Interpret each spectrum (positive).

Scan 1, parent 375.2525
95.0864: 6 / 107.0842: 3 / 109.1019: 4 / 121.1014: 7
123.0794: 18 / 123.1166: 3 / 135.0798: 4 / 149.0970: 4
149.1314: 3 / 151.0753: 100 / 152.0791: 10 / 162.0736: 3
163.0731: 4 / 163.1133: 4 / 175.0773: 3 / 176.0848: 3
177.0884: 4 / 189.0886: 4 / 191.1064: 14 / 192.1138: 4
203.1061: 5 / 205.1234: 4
[M+H]+ of C23H34O4; best candidate, uncertain: CC(=CCCC1(C)CCc2cc(O)c(C)c(C)c2O1)CCCC(C)C(=O)O. Retention 239 s.
Ranked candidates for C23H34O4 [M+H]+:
- CC(=CCCC1(C)CCc2cc(O)c(C)c(C)c2O1)CCCC(C)C(=O)O: 57%
- none of these: 43%
Peak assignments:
- m/z 121.1014 C9H13+
- m/z 123.0794 C8H11O+
- m/z 151.0753 C9H11O2+
- m/z 191.1064 C12H15O2+
- m/z 203.1061 C13H15O2+

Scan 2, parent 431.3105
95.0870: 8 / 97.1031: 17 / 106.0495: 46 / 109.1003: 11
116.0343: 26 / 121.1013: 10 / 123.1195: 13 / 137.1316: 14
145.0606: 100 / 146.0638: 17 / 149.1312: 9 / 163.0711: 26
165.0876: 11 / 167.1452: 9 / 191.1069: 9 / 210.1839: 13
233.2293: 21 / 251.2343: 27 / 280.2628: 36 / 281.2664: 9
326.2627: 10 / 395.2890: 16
Tentatively N-3-hydroxy-13-methyl-hexadecanoyl glycyl-serine, CC(C)CCCCCCCCCCCC(O)CC(=O)NCC(=O)NC(CO)C(=O)O or a related isomer (C22H42N2O6, [M+H]+). Likely class: Carboxylic acids and derivatives. Retention 223 s.
Ranked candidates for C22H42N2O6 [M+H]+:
- N-3-hydroxy-13-methyl-hexadecanoyl glycyl-serine, CC(C)CCCCCCCCCCCC(O)CC(=O)NCC(=O)NC(CO)C(=O)O: 61%
- CCCCCCCCCCCCCCC(O)CC(=O)NCC(=O)NC(CO)C(=O)O (in silico): 4%
- none of these: 35%
Peak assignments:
- m/z 106.0495 C3H8NO3+
- m/z 109.1003 C8H13+
- m/z 116.0343 C4H6NO3+
- m/z 121.1013 C9H13+
- m/z 137.1316 C10H17+
- m/z 145.0606 C5H9N2O3+
- m/z 163.0711 C5H11N2O4+
- m/z 165.0876 C5H13N2O4+
- m/z 191.1069 C12H15O2+
- m/z 210.1839 C13H24NO+
- m/z 280.2628 C18H34NO+
- m/z 395.2890 C22H39N2O4+

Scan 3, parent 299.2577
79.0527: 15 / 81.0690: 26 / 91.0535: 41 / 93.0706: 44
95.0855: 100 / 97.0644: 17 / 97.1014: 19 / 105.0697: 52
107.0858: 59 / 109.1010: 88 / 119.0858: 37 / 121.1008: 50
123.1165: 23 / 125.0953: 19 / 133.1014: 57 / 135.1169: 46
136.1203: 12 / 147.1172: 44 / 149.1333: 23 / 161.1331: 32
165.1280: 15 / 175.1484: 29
Tentatively the lipid FA 18:1;O (C18H34O3, [M+H]+). Retention 235 s.
Peak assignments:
- m/z 81.0690 C6H9+
- m/z 91.0535 C7H7+
- m/z 93.0706 C7H9+
- m/z 95.0855 C7H11+
- m/z 97.0644 C6H9O+
- m/z 97.1014 C7H13+
- m/z 105.0697 C8H9+
- m/z 107.0858 C8H11+
- m/z 109.1010 C8H13+
- m/z 119.0858 C9H11+
- m/z 121.1008 C9H13+
- m/z 123.1165 C9H15+
- m/z 125.0953 C8H13O+
- m/z 133.1014 C10H13+
- m/z 135.1169 C10H15+
- m/z 147.1172 C11H15+
- m/z 149.1333 C11H17+
- m/z 161.1331 C12H17+

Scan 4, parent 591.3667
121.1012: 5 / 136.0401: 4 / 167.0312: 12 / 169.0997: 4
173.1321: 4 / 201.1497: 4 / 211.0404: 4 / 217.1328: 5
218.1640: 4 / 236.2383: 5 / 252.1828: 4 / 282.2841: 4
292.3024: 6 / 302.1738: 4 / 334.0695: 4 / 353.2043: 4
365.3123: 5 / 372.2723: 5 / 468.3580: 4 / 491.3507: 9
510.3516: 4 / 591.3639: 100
Ion formula probably C35H52NaO6+. Another ion of the same compound would help confirm this. Retention 288 s.

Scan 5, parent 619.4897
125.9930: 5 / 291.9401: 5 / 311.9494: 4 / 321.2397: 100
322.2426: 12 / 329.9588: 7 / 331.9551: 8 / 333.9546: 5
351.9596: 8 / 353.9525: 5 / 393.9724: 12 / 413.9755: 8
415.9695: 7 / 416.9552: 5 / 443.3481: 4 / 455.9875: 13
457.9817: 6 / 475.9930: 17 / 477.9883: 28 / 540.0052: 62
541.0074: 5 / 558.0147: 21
The ion is C36H68NaO6+. Some main peaks are unassigned, so the spectrum may be mixed. Retention 286 s.

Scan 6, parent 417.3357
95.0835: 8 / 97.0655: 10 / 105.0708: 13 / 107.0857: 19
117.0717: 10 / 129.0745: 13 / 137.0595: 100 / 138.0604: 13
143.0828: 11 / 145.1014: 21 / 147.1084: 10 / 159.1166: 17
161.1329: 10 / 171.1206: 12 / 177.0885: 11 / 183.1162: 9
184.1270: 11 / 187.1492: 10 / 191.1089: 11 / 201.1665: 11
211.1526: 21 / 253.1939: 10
The ion is C27H45O3+. Retention 291 s.

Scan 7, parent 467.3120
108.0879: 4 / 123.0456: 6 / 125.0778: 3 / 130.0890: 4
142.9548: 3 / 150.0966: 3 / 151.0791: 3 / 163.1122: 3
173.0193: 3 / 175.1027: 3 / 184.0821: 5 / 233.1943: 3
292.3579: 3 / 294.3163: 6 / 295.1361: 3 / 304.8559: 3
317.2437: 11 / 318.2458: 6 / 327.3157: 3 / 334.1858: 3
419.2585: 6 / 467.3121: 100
Ion formula probably C28H44NaO4+. Another ion of the same compound would help confirm this. Retention 265 s.

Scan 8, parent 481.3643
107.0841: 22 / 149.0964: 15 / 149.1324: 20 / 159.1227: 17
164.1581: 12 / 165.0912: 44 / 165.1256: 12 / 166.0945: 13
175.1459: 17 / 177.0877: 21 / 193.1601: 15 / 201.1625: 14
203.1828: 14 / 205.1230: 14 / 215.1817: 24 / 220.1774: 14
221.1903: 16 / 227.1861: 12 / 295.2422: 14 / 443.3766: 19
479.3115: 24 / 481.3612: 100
Fragments with one fitting formula: 149.1324 C11H17+, 149.0964 C10H13O+. Retention 278 s.

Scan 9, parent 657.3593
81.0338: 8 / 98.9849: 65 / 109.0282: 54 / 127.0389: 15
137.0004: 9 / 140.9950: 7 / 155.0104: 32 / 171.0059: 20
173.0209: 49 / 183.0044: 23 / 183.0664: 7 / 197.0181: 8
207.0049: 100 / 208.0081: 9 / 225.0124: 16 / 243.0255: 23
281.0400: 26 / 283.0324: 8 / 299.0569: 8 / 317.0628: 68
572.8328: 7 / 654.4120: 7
Fragments with one fitting formula: 81.0338 C5H5O+. Retention 227 s.

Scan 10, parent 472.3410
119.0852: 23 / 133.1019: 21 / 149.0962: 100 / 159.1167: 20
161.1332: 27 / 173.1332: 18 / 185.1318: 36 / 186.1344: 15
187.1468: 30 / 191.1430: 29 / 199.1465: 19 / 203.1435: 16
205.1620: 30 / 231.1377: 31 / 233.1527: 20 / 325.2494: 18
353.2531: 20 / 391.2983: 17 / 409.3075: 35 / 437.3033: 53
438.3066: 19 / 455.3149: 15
Ion formula probably C29H46NO4+. Retention 236 s.
Peak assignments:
- m/z 119.0852 C9H11+
- m/z 133.1019 C10H13+
- m/z 149.0962 C10H13O+
- m/z 159.1167 C12H15+
- m/z 161.1332 C12H17+
- m/z 173.1332 C13H17+
- m/z 185.1318 C14H17+
- m/z 187.1468 C14H19+
- m/z 191.1430 C13H19O+
- m/z 203.1435 C14H19O+
- m/z 231.1377 C15H19O2+
- m/z 233.1527 C15H21O2+
- m/z 391.2983 C28H39O+
- m/z 409.3075 C28H41O2+
- m/z 437.3033 C29H41O3+
- m/z 455.3149 C29H43O4+

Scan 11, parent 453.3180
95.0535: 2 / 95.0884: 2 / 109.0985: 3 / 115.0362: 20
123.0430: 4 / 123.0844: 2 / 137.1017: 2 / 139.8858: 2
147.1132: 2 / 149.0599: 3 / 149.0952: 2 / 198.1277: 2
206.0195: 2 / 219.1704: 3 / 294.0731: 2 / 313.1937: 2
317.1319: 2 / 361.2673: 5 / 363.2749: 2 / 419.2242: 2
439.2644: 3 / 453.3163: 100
Tentatively Sorbitan stearate, CCCCCCCCCCCCCCCCCC(=O)OCC(O)C1OCC(O)C1O or a related isomer (C24H46O6, [M+Na]+). Retention 239 s.
Ranked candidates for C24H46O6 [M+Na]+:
- Sorbitan stearate, CCCCCCCCCCCCCCCCCC(=O)OCC(O)C1OCC(O)C1O: 56%
- none of these: 44%
Peak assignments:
- m/z 115.0362 C3H8NaO3+
- m/z 123.0430 C7H7O2+
- m/z 149.0599 C9H9O2+
- m/z 149.0952 C10H13O+
- m/z 219.1704 C13H24NaO+
- m/z 363.2749 C19H39O6+
- m/z 453.3163 precursor

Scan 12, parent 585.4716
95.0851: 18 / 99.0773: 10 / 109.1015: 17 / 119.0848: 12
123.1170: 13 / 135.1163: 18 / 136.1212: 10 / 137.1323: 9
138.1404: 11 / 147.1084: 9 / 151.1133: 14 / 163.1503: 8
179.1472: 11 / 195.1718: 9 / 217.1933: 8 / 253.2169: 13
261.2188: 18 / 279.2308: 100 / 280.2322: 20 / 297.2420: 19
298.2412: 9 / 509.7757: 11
Ion formula probably C34H65O7+. Retention 282 s.
Peak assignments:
- m/z 95.0851 C7H11+
- m/z 109.1015 C8H13+
- m/z 119.0848 C9H11+
- m/z 123.1170 C9H15+
- m/z 135.1163 C10H15+
- m/z 137.1323 C10H17+
- m/z 253.2169 C16H29O2+
- m/z 279.2308 C18H31O2+
- m/z 297.2420 C18H33O3+

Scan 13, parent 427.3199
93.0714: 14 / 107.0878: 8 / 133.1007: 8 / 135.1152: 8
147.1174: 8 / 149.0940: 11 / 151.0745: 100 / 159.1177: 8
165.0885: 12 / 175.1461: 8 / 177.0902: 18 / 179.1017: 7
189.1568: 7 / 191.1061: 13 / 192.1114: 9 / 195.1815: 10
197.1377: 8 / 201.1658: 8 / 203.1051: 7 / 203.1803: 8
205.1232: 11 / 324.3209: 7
Ion formula probably C28H43O3+. Retention 265 s.
Ranked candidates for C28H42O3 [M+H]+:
- 13'-Hydroxy-gamma-tocotrienol, CC(=CCCC(C)=CCCC(C)=CCCC1(C)CCc2cc(O)c(C)c(C)c2O1)CO: 15%
- none of these: 85%
Peak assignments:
- m/z 133.1007 C10H13+
- m/z 147.1174 C11H15+
- m/z 151.0745 C9H11O2+
- m/z 177.0902 C11H13O2+
- m/z 191.1061 C12H15O2+
- m/z 203.1051 C13H15O2+
- m/z 203.1803 C15H23+
- m/z 205.1232 C13H17O2+

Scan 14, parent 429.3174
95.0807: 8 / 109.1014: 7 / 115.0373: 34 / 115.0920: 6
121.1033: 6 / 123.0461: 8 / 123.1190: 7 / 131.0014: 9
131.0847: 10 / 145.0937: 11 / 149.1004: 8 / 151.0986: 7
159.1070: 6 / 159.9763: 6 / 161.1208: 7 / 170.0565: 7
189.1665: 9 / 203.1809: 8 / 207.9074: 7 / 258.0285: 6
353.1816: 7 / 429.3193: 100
Fragments with one fitting formula: 131.0847 C10H11+, 109.1014 C8H13+. Retention 259 s.

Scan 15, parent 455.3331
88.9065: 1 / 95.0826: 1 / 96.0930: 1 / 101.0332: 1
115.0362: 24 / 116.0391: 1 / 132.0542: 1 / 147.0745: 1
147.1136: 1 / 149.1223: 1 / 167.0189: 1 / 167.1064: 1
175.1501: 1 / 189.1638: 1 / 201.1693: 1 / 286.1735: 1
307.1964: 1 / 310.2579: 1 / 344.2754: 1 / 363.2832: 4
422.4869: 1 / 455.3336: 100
Ion formula probably C24H48NaO6+. Retention 270 s.
Peak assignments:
- m/z 115.0362 C3H8NaO3+
- m/z 455.3336 precursor

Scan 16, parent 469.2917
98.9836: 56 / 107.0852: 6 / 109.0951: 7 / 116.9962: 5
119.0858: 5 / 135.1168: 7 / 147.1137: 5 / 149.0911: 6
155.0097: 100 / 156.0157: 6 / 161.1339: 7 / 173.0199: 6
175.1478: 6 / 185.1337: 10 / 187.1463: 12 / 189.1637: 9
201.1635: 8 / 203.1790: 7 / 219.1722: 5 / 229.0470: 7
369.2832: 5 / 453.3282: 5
Tentatively the lipid LPG O-16:1 (C22H45O8P, [M+H]+). Retention 227 s.
Peak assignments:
- m/z 98.9836 H4O4P+
- m/z 107.0852 C8H11+
- m/z 119.0858 C9H11+
- m/z 135.1168 C10H15+
- m/z 155.0097 C3H8O5P+
- m/z 173.0199 C3H10O6P+
- m/z 175.1478 C13H19+
- m/z 189.1637 C14H21+
- m/z 201.1635 C15H21+
- m/z 203.1790 C15H23+
- m/z 229.0470 C6H14O7P+

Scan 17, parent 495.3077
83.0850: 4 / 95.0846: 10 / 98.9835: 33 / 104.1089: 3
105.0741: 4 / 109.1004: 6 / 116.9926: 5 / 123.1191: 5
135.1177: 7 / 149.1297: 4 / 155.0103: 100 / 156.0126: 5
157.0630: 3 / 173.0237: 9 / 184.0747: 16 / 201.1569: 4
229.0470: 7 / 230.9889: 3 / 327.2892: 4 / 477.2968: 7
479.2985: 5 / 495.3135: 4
C24H48O8P+; most likely C24H47O8P as [M+H]+. No structure assigned. Retention 237 s.
Peak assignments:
- m/z 83.0850 C6H11+
- m/z 95.0846 C7H11+
- m/z 98.9835 H4O4P+
- m/z 109.1004 C8H13+
- m/z 155.0103 C3H8O5P+
- m/z 229.0470 C6H14O7P+
- m/z 327.2892 C20H39O3+
- m/z 477.2968 C24H46O7P+

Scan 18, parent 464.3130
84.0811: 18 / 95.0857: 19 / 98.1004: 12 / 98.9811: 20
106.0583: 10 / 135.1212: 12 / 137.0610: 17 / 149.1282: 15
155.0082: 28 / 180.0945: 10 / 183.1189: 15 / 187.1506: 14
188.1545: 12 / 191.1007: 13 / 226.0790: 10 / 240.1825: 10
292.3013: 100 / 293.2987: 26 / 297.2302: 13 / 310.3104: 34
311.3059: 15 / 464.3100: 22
Ion formula probably C23H47NO6P+. Retention 237 s.

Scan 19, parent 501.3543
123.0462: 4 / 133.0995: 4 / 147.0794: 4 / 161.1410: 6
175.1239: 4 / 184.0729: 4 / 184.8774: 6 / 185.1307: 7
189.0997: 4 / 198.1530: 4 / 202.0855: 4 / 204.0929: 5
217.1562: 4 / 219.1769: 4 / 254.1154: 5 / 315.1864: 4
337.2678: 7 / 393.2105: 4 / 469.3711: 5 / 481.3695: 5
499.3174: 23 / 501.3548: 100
The ion is C29H50NaO5+. Another ion of the same compound would help confirm this. Retention 279 s.

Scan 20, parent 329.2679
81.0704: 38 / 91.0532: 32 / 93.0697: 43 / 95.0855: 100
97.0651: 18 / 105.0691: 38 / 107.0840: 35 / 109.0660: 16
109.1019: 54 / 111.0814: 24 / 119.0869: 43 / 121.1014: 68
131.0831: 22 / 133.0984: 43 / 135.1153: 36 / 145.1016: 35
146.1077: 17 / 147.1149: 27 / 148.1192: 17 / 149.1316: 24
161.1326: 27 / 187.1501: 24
Tentatively the lipid FA 18:1;O2 methyl ester (C19H36O4, [M+H]+). This scan alone may not settle the call. Retention 220 s.
Peak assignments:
- m/z 81.0704 C6H9+
- m/z 91.0532 C7H7+
- m/z 93.0697 C7H9+
- m/z 95.0855 C7H11+
- m/z 97.0651 C6H9O+
- m/z 105.0691 C8H9+
- m/z 109.1019 C8H13+
- m/z 121.1014 C9H13+
- m/z 145.1016 C11H13+
- m/z 149.1316 C11H17+
- m/z 161.1326 C12H17+

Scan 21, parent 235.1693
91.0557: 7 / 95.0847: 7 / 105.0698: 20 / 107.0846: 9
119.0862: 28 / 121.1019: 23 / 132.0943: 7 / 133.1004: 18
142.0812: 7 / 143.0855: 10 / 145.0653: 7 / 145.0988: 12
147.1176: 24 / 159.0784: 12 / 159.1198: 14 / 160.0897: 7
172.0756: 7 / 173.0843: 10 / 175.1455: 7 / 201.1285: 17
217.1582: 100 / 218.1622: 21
C15H23O2+; most likely C15H22O2 as [M+H]+. No structure assigned. Retention 244 s.
Peak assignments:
- m/z 95.0847 C7H11+
- m/z 105.0698 C8H9+
- m/z 107.0846 C8H11+
- m/z 119.0862 C9H11+
- m/z 121.1019 C9H13+
- m/z 133.1004 C10H13+
- m/z 147.1176 C11H15+
- m/z 217.1582 C15H21O+

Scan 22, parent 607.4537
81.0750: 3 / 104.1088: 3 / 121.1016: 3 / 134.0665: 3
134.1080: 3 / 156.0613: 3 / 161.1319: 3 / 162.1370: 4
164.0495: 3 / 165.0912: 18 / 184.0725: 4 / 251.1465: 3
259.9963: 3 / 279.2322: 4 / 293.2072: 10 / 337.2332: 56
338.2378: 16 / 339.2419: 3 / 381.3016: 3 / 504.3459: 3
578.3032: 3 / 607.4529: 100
Ion formula probably C34H64NaO7+. Retention 282 s.
Peak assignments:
- m/z 121.1016 C9H13+
- m/z 161.1319 C12H17+
- m/z 165.0912 C10H13O2+
- m/z 279.2322 C18H31O2+
- m/z 293.2072 C16H30NaO3+
- m/z 337.2332 C18H34NaO4+
- m/z 381.3016 C23H41O4+
- m/z 607.4529 precursor

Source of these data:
Source: Mus musculus
MS platform: impact
Study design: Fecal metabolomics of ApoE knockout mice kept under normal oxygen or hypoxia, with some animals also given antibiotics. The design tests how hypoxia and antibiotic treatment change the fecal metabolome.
This injection: material: feces; genotype: ApoE knockout
Project: ApoE-Knockout Mice Hypoxia Antibiotics
